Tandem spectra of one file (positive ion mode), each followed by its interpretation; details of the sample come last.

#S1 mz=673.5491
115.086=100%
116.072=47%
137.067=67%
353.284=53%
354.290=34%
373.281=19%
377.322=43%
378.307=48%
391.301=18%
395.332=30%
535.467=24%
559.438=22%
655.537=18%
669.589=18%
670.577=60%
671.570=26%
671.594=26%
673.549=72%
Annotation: Mass differences fit H2O to 655.537. Low-mass fragments fit 115.086 C5H11N2O+. Formula: undetermined. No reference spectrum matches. It comes off at 624 s.

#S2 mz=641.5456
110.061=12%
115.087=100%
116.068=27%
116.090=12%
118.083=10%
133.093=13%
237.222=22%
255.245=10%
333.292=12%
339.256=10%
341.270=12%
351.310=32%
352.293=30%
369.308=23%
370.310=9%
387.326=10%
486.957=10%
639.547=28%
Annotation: Likely formula C37H72N2O6 ([M+H]+, ion C37H73N2O6+). Likely class: Carboxylic acids and derivatives. This scan alone may not settle the call. (p = 0.92). It comes off at 625 s.
Peak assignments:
- 115.087 = C5H11N2O+
- 237.222 = C16H29O+
- 333.292 = C21H37N2O+
- 341.270 = C20H37O4+
- 369.308 = C21H41N2O3+

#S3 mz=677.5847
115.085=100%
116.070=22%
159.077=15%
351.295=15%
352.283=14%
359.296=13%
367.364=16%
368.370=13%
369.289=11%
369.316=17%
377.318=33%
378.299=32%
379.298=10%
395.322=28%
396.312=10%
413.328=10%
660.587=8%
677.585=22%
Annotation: Low-mass fragments fit 116.070 C5H10NO2+, 115.085 C5H11N2O+. Formula: undetermined. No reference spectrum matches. It comes off at 629 s.

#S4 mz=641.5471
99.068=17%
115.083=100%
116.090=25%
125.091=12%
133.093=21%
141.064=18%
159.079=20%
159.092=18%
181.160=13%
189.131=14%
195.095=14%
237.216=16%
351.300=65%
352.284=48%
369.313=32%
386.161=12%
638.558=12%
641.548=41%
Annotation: The ion is C37H73N2O6+. This scan alone may not settle the call. It comes off at 632 s.

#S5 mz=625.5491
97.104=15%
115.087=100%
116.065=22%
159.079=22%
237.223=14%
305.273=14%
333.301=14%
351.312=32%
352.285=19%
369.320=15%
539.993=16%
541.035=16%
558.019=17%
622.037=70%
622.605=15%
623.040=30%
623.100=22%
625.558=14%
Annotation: Tentative composition C37H73N2O5+. Some main peaks are unassigned, so the spectrum may be mixed. It comes off at 633 s.

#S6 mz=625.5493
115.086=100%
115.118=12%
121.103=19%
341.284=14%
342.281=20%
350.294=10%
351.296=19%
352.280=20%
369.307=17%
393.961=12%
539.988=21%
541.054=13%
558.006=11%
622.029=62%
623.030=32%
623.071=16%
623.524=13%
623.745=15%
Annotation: Tentative composition C37H73N2O5+. Some main peaks are unassigned, so the spectrum may be mixed. It comes off at 635 s.

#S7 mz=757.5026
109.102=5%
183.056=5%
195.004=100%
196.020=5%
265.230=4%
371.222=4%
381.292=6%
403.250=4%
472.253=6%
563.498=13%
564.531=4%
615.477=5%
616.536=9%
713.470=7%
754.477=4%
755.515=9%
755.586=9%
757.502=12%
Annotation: Tentative composition C39H75NaO10P+. (p = 0.60). It comes off at 636 s.
Peak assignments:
- 109.102 = C8H13+
- 757.502 = precursor

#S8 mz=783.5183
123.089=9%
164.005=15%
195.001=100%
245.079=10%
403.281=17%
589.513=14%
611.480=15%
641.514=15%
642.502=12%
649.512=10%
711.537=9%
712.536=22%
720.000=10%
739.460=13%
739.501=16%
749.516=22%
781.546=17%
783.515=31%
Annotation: Likely formula C41H77O10P ([M+Na]+, ion C41H77NaO10P+). This scan alone may not settle the call. (p = 0.73). It comes off at 636 s.
Peak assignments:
- 195.001 = C3H9NaO6P+
- 649.512 = C36H74O7P+
- 783.515 = precursor

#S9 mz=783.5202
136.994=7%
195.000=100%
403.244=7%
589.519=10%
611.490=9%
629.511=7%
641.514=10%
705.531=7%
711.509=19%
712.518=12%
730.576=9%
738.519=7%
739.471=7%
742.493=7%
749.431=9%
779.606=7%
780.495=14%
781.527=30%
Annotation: Likely formula C41H77O10P ([M+Na]+, ion C41H77NaO10P+). This scan alone may not settle the call. (p = 0.72). It comes off at 637 s.

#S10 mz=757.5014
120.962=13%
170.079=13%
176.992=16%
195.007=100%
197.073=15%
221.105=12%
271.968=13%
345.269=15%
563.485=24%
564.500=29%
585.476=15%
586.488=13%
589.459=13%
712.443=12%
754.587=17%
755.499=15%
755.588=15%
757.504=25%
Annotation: Tentative composition C39H75NaO10P+. It comes off at 637 s.
Peak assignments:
- 176.992 = C3H7NaO5P+
- 563.485 = C32H67O7+
- 757.504 = precursor

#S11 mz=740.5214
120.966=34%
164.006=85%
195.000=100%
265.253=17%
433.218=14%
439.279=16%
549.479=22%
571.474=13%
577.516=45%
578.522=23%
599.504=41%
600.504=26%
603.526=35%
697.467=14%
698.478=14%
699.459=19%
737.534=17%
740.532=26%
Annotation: Tentatively the lipid PE 34:1 (C39H76NO8P, [M+Na]+). (p = 0.65). It comes off at 645 s.
Peak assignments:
- 265.253 = C18H33O+
- 439.279 = C21H44O7P+
- 571.474 = C37H63O4+
- 600.504 = C33H72NNaO4P+
- 698.478 = C36H70NNaO8P+

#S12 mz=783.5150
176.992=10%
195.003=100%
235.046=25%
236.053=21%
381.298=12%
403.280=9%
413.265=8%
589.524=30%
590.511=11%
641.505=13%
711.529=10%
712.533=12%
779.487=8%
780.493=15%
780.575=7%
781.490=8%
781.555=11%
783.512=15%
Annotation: Likely formula C41H77O10P ([M+Na]+, ion C41H77NaO10P+). Likely class: Glycerophospholipids. (p = 0.92). It comes off at 647 s.
Peak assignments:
- 176.992 = C3H7NaO5P+
- 195.003 = C3H9NaO6P+
- 403.280 = C23H40NaO4+
- 641.505 = C39H71NaO3P+
- 783.512 = precursor

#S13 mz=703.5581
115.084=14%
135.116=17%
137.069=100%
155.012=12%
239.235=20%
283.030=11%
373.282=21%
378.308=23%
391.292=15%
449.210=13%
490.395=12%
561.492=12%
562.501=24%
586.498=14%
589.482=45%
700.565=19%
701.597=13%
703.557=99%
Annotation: Tentative formulas, best first: C37H75N4O8+ (score 0.12, explains 82%). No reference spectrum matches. It comes off at 648 s.

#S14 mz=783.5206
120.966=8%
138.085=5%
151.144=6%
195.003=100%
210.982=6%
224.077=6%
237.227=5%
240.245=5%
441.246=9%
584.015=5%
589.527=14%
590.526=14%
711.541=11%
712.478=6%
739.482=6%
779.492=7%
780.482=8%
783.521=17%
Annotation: Likely formula C41H77O10P ([M+Na]+, ion C41H77NaO10P+). Likely class: Glycerophospholipids. This scan alone may not settle the call. (p = 0.84). It comes off at 649 s.
Peak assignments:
- 195.003 = C3H9NaO6P+
- 739.482 = C39H73NaO9P+
- 783.521 = precursor

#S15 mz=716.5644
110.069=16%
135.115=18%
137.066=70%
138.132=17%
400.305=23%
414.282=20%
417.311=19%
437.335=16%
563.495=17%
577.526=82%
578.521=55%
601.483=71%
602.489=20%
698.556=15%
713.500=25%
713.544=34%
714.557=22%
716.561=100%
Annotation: Mass differences fit H2O to 698.556. Formula: undetermined. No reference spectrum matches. It comes off at 653 s.

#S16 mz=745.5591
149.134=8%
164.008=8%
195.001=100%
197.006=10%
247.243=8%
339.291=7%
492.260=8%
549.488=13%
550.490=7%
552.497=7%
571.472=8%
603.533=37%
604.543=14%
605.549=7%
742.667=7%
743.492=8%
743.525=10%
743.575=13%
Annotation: Mass differences fit C2H8NO4P to 604.543. Low-mass fragments fit 149.134 C11H17+. Formula: undetermined. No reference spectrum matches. It comes off at 657 s.

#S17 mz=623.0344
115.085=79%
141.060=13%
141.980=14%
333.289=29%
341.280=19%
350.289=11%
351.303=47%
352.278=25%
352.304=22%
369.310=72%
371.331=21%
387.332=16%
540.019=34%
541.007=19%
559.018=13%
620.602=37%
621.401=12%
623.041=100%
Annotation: Mass differences fit CH2O2 + H2O to 559.018. Low-mass fragments fit 115.085 C5H11N2O+. Formula: undetermined. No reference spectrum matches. It comes off at 657 s.

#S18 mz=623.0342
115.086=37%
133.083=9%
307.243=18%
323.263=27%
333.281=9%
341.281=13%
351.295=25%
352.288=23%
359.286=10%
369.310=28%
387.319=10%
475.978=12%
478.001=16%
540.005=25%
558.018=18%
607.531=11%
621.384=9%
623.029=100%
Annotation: Low-mass fragments fit 115.086 C5H11N2O+. Formula: undetermined. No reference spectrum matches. It comes off at 658 s.

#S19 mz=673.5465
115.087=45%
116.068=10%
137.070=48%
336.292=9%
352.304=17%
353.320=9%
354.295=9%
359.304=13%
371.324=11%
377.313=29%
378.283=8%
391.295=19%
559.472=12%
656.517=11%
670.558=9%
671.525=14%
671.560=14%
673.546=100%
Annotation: Mass differences fit NH3 to 656.517. Low-mass fragments fit 115.087 C5H11N2O+. Formula: undetermined. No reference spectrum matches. It comes off at 663 s.

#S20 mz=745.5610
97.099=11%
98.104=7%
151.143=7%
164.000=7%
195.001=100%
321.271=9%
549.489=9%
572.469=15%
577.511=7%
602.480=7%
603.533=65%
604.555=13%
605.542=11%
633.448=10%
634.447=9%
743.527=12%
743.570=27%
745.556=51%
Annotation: Formula: undetermined. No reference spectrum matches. It comes off at 664 s.

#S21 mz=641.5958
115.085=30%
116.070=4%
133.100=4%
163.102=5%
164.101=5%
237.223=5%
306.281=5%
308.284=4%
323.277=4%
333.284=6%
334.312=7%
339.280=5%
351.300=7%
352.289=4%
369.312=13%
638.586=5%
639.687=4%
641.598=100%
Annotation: Tentative formulas, best first: C42H77N2O2+ (score 0.51, explains 56%). If C42H77N2O2+: assigned ions: 369.312 C26H41O+, 351.300 C21H39N2O2+, 339.280 C23H35N2+, 334.312 C22H40NO+, 306.281 C20H36NO+, 133.100 C10H13+, 116.070 C5H10NO2+, 115.085 C5H11N2O+. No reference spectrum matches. It comes off at 665 s.

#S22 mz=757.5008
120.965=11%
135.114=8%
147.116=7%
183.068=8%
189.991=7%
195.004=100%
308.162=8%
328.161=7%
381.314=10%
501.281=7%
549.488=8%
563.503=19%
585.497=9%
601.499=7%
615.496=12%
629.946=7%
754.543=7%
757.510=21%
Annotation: Tentative composition C39H75NaO10P+. It comes off at 667 s.
Peak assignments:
- 501.281 = C22H46O10P+
- 615.496 = C37H68NaO5+

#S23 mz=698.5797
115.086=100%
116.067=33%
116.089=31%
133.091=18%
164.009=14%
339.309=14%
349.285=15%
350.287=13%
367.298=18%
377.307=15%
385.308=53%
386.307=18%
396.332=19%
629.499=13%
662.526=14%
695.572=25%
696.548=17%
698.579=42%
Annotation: Low-mass fragments fit 115.086 C5H11N2O+. Formula: undetermined. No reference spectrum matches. It comes off at 667 s.

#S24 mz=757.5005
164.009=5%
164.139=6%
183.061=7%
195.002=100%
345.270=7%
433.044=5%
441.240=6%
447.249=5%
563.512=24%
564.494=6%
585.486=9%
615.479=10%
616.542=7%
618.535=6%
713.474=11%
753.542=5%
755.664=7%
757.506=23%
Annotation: Likely formula C39H75O10P ([M+Na]+, ion C39H75NaO10P+). (p = 0.75). It comes off at 668 s.
Peak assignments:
- 195.002 = C3H9NaO6P+
- 441.240 = C21H39NaO6P+
- 757.506 = precursor

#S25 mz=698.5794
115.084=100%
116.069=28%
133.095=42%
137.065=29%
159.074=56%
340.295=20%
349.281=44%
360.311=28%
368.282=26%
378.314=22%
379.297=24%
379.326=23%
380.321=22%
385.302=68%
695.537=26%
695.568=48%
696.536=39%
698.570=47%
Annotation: Formula: undetermined. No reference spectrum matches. It comes off at 669 s.

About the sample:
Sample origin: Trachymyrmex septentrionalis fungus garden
Acquired on: maXis
Study design: Fungus garden extracts from Trachymyrmex septentrionalis ant colonies were profiled by LC-MS/MS to test an ion identity networking workflow. The design is observational across colonies, with methanol blanks and a standard mix.
Sample: extract: dichloromethane-methanol 2:1; method: reverse phase C18, ESI positive, maXis Q-TOF; latitude and longitude as deposited: 34.92 N, 79.35 W; material: fungus garden
Data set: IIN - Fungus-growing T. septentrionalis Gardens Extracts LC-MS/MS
